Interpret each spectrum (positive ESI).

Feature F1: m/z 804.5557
main peaks: 804.5547 [C44H80NNaO8P+ precursor],746.4853,745.4812 [C41H71NaO8P+],622.4884,621.4855,600.5087,599.5034,276.2553,146.9583,86.0656
other peaks: 750.5521,747.4852,710.5588,623.4943,601.5110,548.5014,531.4919,530.4921,465.2348,263.2239,209.0508,184.0527
Interpretation: Tentatively the lipid PC 36:4 (C44H80NO8P, [M+Na]+). A better scan would help confirm this. (p = 0.57). Retention 7.1 min.

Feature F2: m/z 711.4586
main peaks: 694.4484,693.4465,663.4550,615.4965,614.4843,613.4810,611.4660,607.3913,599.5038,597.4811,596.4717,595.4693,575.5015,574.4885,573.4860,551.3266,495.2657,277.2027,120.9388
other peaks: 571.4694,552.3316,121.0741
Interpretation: Mass differences fit H2O to 693.4465, CH4S to 663.4550, H3PO4 to 613.4810. Formula: undetermined. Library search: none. Retention 7.4 min.

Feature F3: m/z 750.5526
main peaks: 750.5524 [C41H77NNaO9+ precursor]
other peaks: 748.5520,747.5547,653.4779,621.4872,620.4778,614.4835,613.4802,597.4830 [C37H66NaO4+],589.4849 [C37H65O5+],461.2007,337.2612 [C20H35NO3+•],325.7259,277.2056,261.2081 [C17H27NO+•],184.0531,122.0705,118.0602,105.0415
Interpretation: Best ion formula, uncertain: C41H77NNaO9+. A better scan would help confirm this. (p = 0.73). Retention 7.2 min.

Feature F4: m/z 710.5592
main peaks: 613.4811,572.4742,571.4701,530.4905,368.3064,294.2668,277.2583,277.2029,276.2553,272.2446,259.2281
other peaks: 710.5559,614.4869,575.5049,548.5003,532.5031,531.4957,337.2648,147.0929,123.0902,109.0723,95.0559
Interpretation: Best ion formula, uncertain: C41H76NO8+. A better scan would help confirm this. Retention 7.1 min.

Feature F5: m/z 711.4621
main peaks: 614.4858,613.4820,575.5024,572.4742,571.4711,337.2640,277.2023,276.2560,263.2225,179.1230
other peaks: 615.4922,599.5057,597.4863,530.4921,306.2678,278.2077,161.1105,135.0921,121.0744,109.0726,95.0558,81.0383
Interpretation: Mass differences fit H3PO4 to 613.4820. Fragments with one fitting formula: 135.0921 C8H11N2+. Formula: undetermined. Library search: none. Retention 7.1 min.

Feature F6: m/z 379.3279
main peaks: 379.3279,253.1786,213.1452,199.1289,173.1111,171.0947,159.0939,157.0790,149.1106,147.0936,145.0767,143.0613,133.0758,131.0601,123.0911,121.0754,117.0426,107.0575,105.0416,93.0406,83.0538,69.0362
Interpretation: Fragments with one fitting formula: 133.0758 C8H9N2+, 131.0601 C8H7N2+, 123.0911 C7H11N2+, 121.0754 C7H9N2+. Formula: undetermined. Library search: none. Retention 7.5 min.

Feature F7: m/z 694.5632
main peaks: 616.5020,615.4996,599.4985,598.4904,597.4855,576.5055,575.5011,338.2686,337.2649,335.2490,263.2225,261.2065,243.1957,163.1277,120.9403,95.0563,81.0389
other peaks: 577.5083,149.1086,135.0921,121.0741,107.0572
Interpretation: Fragments with one fitting formula: 135.0921 C8H11N2+. Formula: undetermined. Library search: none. Retention 7.2 min.

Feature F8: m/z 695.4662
main peaks: 695.4653 [C37H69NaO8P+ precursor],601.5150,600.5094,599.5031 [C37H68NaO4+],598.4892,597.4839 [C37H66NaO4+],576.5010,575.5055,353.2559,337.2645,149.1083,120.9396,109.0729
other peaks: 615.4936 [C37H68NaO5+],602.5165,338.2672,263.2227 [C14H31O4+],261.2058 [C14H29O4+],245.2090,154.9863 [C4H5NaO3P+],137.1098,93.0411
Interpretation: Likely the lipid PA 34:2 (C37H69O8P, [M+Na]+). A better scan would help confirm this. (p = 0.79). Retention 7.5 min.

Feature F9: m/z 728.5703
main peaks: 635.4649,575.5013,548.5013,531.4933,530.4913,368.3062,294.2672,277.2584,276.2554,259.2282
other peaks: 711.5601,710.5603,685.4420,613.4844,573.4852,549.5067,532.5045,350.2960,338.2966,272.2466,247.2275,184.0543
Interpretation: Best ion formula, uncertain: C41H78NO9+. A better scan would help confirm this. Retention 7.2 min.

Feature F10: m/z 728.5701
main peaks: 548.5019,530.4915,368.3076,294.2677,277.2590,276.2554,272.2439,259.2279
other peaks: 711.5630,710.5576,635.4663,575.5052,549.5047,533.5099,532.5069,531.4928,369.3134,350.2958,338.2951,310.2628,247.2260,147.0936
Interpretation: Best ion formula, uncertain: C41H78NO9+. A better scan would help confirm this. Retention 7.2 min.

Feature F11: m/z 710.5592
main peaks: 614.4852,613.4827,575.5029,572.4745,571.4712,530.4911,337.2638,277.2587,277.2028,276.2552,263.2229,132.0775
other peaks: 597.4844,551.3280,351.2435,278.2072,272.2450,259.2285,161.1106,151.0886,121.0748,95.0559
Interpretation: Best ion formula, uncertain: C41H76NO8+. A better scan would help confirm this. Retention 7.2 min.

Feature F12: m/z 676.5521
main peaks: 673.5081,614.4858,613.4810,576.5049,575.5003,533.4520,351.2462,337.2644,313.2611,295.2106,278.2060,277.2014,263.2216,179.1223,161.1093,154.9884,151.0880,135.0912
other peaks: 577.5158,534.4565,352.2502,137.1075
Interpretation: Fragments with one fitting formula: 137.1075 C8H13N2+, 135.0912 C8H11N2+. Formula: undetermined. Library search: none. Retention 7.3 min.

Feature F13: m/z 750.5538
main peaks: 750.5530 [C41H77NNaO9+ precursor],122.0695,118.0597,105.0414
other peaks: 748.5587,747.5518,621.4738 [C37H65O7+],620.4822,615.5007 [C39H67O5+],613.4840 [C39H65O5+],598.4893,597.4823 [C37H66NaO4+],590.4896,589.4855 [C37H65O5+],573.4945,337.2654,335.2495,277.2026,261.2066 [C14H29O4+],184.0537,116.0429,101.0296
Interpretation: Best ion formula, uncertain: C41H77NNaO9+. A better scan would help confirm this. (p = 0.60). Retention 7.2 min.

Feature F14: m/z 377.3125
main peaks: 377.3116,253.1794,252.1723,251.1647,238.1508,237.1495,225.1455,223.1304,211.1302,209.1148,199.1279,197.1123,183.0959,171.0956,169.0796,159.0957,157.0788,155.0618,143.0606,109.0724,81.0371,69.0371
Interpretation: Fragments with one fitting formula: 143.0606 C9H7N2+. Formula: undetermined. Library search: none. Retention 7.3 min.

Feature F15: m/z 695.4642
main peaks: 695.4628 [C37H69NaO8P+ precursor],600.5052,599.4999 [C37H68NaO4+],598.4902,597.4847 [C37H66NaO4+],576.5055,575.5014 [C35H68NaO4+],337.2634,120.9403,109.0732
other peaks: 692.5540,577.5096,559.4671 [C34H64NaO4+],439.2172,433.2301,338.2671,313.2620,263.2215 [C14H31O4+],261.2061 [C14H29O4+],135.0926,121.0745,95.0563
Interpretation: Likely the lipid PA 34:2 (C37H69O8P, [M+Na]+). A better scan would help confirm this. (p = 0.81). Retention 7.5 min.

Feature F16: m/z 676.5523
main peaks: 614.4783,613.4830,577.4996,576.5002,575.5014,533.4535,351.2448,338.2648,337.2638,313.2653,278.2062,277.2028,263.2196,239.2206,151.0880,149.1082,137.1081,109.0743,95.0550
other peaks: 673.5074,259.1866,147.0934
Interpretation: Fragments with one fitting formula: 137.1081 C8H13N2+. Formula: undetermined. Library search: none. Retention 7.4 min.

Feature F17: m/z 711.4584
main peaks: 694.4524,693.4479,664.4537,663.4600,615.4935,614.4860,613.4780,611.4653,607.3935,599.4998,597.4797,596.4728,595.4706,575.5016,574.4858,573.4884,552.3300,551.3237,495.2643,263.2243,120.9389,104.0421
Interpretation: Mass differences fit H2O to 693.4479, H3PO4 to 613.4780. Formula: undetermined. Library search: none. Retention 7.4 min.

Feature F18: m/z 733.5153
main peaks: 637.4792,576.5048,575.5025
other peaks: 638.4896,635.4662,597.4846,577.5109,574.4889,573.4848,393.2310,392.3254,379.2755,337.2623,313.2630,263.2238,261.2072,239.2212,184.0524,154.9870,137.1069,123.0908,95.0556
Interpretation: Ranked ion formulas (unconfirmed): C38H74N2O9P+ (score 0.15, explains 88%). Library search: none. Retention 7.5 min.

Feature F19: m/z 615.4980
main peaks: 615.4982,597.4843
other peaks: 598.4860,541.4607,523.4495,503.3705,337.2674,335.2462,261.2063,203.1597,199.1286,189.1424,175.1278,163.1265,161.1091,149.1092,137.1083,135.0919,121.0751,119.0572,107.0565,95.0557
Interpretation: Mass differences fit H2O to 597.4843. Fragments with one fitting formula: 135.0919 C8H11N2+. Formula: undetermined. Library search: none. Retention 7.3 min.

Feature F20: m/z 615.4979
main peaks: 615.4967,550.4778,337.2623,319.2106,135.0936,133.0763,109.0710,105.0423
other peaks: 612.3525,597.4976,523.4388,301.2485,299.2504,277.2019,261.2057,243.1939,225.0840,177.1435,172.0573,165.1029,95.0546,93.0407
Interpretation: Fragments with one fitting formula: 133.0763 C8H9N2+. Formula: undetermined. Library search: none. Retention 7.3 min.

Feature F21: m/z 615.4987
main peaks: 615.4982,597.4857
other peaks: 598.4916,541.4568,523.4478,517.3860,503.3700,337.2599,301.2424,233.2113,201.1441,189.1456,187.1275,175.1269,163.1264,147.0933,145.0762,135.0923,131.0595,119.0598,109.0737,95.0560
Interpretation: Mass differences fit H2O to 597.4857. Fragments with one fitting formula: 145.0762 C9H9N2+, 119.0598 C7H7N2+. Formula: undetermined. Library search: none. Retention 7.2 min.

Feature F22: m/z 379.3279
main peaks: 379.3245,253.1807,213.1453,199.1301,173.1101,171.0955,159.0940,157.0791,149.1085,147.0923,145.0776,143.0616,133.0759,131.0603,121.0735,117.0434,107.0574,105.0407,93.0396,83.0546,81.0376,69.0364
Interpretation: Fragments with one fitting formula: 133.0759 C8H9N2+, 131.0603 C8H7N2+. Formula: undetermined. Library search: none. Retention 7.5 min.

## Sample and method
Species: Agaricus semotus
Instrument: impact HD
Study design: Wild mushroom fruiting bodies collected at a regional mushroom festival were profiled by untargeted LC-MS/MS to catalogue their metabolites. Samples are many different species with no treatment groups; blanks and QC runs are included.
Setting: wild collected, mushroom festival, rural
Material: mushroom fruiting body tissue
Extract: methanol
Title: Mount Pisgah Mushrooms 2019 Samples
MassIVE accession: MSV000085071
